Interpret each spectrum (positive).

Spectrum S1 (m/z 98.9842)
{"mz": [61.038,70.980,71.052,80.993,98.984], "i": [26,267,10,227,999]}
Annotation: Likely inorganic or metal-containing ion. It comes off at 1492 s.

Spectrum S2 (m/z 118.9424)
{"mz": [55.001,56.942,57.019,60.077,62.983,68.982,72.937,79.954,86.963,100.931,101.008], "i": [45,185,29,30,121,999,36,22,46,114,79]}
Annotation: Likely inorganic or metal-containing ion. It comes off at 1494 s.

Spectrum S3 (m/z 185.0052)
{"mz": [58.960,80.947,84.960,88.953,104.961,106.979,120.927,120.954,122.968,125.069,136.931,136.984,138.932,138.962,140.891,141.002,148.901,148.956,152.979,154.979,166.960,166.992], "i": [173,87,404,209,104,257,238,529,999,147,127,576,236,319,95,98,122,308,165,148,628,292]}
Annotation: Likely inorganic or metal-containing ion. It comes off at 1495 s.

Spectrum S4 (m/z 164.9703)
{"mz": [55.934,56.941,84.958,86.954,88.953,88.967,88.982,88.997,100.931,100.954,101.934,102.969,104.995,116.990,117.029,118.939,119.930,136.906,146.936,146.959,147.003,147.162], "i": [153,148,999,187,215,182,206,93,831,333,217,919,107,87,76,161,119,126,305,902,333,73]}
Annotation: Likely inorganic or metal-containing ion. It comes off at 1498 s.

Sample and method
Organism: Mus musculus
Acquired on: 6545 Q-TOF LC/MS
Preparation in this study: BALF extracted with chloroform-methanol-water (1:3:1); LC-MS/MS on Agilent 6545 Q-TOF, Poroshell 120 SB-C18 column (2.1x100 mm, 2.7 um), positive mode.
Sample metadata: health: ARDS model; latitude and longitude as deposited: 40.00 N, 83.02 W; treatment: LPS ARDS plus IL4 engineered EVs; extract: chloroform-methanol-water (1:3:1); material: bronchoalveolar lavage fluid
Data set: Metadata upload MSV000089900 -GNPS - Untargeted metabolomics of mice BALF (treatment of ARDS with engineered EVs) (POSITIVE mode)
Keywords: BALF, Mouse, ARDS, Extracellular vesicles
